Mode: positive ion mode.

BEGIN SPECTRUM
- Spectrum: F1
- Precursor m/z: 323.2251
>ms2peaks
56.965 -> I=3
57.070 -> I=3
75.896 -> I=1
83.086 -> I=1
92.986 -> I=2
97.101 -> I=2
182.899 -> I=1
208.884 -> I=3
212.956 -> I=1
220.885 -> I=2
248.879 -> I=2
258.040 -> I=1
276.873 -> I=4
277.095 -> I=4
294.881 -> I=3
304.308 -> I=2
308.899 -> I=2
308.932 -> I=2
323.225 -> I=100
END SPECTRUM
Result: Low-mass fragments fit 97.101 C7H13+, 83.086 C6H11+, 57.070 C4H9+. No formula scored well. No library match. It comes off at 1548 s.

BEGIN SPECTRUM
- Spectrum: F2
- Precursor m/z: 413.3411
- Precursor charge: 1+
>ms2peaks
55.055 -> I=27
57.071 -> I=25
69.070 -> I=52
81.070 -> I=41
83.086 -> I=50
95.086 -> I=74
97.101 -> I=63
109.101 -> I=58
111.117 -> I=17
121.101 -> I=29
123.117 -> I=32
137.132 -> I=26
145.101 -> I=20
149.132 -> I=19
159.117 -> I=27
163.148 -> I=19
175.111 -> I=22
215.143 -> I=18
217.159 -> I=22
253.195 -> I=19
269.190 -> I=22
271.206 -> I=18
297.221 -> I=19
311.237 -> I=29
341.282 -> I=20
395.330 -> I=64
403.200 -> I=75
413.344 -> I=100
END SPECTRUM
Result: Ion formula C28H45O2+; adduct and structure open. Class: Steroids and steroid derivatives. It comes off at 1535 s.
Peak assignments: 413.344: C28H45O2+ (precursor) | 395.330: C28H43O+ (loss of H2O) | 311.237: C22H31O+ | 297.221: C21H29O+ | 271.206: C19H27O+ | 269.190: C19H25O+ | 253.195: C19H25+ | 217.159: C15H21O+ | 215.143: C15H19O+ | 175.111: C12H15O+ | 163.148: C12H19+ | 159.117: C12H15+ | 149.132: C11H17+ | 145.101: C11H13+ | 137.132: C10H17+ | 123.117: C9H15+ | 121.101: C9H13+ | 111.117: C8H15+ | 109.101: C8H13+ | 97.101: C7H13+ | 95.086: C7H11+ | 83.086: C6H11+ | 81.070: C6H9+ | 69.070: C5H9+ | 57.071: C4H9+ | 55.055: C4H7+

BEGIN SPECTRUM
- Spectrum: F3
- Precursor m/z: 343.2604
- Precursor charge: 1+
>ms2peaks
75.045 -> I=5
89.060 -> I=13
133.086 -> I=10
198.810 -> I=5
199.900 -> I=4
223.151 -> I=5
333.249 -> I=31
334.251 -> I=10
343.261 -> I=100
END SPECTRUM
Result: Ion formula C21H36NaO2+; adduct and structure open. Another ion of the same compound would help confirm this. It comes off at 1526 s.

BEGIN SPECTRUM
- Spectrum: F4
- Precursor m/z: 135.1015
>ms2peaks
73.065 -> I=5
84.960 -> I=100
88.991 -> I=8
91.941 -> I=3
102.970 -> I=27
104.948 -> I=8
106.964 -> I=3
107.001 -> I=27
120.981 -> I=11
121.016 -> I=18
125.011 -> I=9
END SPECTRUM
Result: Likely formula C6H14O3 ([M+H]+, ion C6H15O3+). Some main peaks are unassigned, so the spectrum may be mixed. It comes off at 1526 s.

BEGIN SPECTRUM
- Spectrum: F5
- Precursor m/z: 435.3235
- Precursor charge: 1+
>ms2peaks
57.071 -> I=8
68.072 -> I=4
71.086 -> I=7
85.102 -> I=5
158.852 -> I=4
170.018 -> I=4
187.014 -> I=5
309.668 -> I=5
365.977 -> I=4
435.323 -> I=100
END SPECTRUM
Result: Ion formula C28H44NaO2+; adduct and structure open. Another ion of the same compound would help confirm this. It comes off at 1538 s.

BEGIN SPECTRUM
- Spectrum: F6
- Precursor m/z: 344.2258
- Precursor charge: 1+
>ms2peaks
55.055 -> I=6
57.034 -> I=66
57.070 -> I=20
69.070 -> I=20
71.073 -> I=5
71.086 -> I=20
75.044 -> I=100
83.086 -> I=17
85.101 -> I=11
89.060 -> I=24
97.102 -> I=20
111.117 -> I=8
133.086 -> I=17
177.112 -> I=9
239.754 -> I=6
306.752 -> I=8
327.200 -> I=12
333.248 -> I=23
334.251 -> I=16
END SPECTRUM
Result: Best ion formula, uncertain: C18H34NO3S+. It comes off at 1523 s.
Ranked candidates for C18H30O3S [M+NH4]+: 13% Dodecylbenzenesulfonic acid, CCCCCCCCCCCCc1ccc(S(=O)(=O)O)cc1 | 3% 2-dodecylbenzenesulfonic acid, CCCCCCCCCCCCc1ccccc1S(=O)(=O)O | 84% other
Peak assignments: 327.200: C18H31O3S+ (loss of NH3) | 111.117: C8H15+ | 97.102: C7H13+ | 85.101: C6H13+ | 83.086: C6H11+ | 75.044: C3H7O2+ | 71.086: C5H11+ | 69.070: C5H9+ | 57.070: C4H9+ | 57.034: C3H5O+ | 55.055: C4H7+

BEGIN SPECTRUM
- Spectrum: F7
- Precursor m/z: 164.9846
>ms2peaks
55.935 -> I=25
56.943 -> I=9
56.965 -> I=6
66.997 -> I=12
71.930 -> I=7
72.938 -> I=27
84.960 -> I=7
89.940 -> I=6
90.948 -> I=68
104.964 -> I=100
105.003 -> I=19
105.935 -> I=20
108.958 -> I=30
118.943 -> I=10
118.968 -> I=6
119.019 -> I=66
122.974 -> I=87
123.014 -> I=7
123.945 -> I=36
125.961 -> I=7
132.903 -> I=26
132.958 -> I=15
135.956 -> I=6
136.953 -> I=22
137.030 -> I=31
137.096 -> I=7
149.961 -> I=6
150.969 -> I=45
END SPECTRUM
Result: Reads as inorganic or metal-containing ion. It comes off at 1542 s.

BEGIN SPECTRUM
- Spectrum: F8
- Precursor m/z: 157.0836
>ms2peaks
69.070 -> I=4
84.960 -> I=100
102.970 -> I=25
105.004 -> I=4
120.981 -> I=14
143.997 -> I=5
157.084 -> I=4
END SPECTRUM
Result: Ion formula C6H14NaO3+; adduct and structure open. Another ion of the same compound would help confirm this. Some main peaks are unassigned, so the spectrum may be mixed. It comes off at 1536 s.

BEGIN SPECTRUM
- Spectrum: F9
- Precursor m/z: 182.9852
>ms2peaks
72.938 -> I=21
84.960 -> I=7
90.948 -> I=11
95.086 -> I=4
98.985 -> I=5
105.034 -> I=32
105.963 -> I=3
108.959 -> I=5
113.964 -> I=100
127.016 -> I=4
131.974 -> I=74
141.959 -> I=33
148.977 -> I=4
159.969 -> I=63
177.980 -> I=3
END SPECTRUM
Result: Reads as inorganic or metal-containing ion. It comes off at 1525 s.

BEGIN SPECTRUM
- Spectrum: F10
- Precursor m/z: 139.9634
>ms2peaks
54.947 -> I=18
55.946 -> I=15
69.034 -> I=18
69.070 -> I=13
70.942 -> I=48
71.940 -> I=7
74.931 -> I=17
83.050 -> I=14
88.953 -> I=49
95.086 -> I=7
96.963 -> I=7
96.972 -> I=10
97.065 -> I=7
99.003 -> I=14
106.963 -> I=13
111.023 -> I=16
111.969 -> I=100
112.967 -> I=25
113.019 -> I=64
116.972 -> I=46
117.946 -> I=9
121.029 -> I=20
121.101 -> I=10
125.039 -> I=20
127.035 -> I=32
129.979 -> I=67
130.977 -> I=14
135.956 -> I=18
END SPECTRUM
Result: Precursor loses CO to 111.969. No formula scored well. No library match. It comes off at 1529 s.

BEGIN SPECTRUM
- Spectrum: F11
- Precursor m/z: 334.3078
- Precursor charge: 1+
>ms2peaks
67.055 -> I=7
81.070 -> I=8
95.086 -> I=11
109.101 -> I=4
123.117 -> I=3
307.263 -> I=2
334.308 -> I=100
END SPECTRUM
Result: Low-mass fragments fit 123.117 C9H15+, 109.101 C8H13+, 95.086 C7H11+, 81.070 C6H9+, 67.055 C5H7+. Candidate ion formulas, none certain: C20H41NNaO+, score 0.08. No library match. It comes off at 1527 s.

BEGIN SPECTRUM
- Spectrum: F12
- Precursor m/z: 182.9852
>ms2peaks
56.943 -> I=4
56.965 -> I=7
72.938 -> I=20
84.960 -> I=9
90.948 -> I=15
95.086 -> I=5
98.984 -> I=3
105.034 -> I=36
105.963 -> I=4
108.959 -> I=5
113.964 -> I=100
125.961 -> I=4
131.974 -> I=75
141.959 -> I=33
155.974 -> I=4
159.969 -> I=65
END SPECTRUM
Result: Reads as inorganic or metal-containing ion. It comes off at 1547 s.

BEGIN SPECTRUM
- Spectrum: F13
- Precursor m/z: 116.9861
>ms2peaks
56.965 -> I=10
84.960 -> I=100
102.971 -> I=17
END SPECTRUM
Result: Reads as inorganic or metal-containing ion. It comes off at 1521 s.

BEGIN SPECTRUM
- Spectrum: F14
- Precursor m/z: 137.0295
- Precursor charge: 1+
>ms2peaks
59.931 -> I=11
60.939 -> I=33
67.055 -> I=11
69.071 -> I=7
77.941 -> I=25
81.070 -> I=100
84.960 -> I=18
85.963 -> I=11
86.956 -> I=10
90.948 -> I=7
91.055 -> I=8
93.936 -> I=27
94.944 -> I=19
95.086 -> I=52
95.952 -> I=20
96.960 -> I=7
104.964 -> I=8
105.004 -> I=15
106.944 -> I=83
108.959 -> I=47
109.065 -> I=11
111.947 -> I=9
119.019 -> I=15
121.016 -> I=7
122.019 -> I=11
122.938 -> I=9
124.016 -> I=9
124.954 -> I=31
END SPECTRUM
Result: Precursor loses H2O to 119.019, CH4O to 105.004. Low-mass fragments fit 91.055 C7H7+. No formula scored well. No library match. It comes off at 1525 s.

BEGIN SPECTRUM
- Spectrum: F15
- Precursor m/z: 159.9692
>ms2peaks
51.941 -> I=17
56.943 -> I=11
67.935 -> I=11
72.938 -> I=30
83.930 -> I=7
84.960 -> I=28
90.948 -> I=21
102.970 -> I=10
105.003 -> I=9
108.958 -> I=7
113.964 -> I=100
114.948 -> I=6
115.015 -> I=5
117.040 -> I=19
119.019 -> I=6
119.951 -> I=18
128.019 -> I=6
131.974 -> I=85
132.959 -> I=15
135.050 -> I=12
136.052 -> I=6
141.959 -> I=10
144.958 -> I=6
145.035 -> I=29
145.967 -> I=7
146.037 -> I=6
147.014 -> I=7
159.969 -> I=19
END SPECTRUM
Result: Reads as inorganic or metal-containing ion. It comes off at 1533 s.

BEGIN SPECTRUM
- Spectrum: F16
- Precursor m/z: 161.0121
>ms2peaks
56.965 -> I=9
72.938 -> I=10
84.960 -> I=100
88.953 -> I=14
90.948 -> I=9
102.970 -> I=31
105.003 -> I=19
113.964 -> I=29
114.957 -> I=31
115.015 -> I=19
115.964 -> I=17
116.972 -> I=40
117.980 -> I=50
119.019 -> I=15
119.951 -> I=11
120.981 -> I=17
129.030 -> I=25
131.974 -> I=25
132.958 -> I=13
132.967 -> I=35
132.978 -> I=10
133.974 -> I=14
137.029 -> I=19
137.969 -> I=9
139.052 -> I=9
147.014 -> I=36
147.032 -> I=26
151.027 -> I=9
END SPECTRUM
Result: Reads as inorganic or metal-containing ion. It comes off at 1558 s.

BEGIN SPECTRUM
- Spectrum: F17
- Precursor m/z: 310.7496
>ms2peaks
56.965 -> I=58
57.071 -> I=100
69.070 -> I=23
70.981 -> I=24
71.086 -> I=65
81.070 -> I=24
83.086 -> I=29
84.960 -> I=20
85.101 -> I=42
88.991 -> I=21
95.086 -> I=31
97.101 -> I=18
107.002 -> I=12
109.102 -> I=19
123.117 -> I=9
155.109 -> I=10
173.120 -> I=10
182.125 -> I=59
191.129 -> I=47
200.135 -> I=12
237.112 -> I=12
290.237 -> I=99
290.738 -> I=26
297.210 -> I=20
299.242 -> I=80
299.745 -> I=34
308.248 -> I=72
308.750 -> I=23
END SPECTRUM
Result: Low-mass fragments fit 109.102 C8H13+, 97.101 C7H13+, 95.086 C7H11+, 85.101 C6H13+, 83.086 C6H11+, 81.070 C6H9+, 71.086 C5H11+, 69.070 C5H9+, 57.071 C4H9+. No formula scored well. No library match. It comes off at 1542 s.

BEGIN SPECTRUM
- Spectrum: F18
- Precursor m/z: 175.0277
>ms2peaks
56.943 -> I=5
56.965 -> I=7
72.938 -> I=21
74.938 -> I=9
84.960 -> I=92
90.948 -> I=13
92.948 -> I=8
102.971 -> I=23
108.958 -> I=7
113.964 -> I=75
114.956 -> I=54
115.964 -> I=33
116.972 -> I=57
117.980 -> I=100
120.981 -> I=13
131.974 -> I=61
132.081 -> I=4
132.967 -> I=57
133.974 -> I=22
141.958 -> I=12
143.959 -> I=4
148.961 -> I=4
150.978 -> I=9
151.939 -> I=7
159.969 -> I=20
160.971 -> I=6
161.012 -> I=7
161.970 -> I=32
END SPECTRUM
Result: Reads as inorganic or metal-containing ion. It comes off at 1555 s.

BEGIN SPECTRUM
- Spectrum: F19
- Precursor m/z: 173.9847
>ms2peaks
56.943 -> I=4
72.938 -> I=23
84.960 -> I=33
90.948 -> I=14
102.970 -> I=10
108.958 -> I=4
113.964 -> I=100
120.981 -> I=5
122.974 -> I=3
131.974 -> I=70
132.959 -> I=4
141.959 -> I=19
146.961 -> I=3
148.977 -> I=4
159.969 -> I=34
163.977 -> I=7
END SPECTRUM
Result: Reads as inorganic or metal-containing ion. It comes off at 1558 s.

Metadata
Source: Pavona decussata
MS platform: ThermoTM Q-ExactiveTM mass spectrometer
Preparation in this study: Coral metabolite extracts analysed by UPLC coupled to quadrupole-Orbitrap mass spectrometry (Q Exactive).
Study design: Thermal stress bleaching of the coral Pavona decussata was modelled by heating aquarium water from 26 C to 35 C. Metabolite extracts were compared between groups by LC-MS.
Material: coral
Study: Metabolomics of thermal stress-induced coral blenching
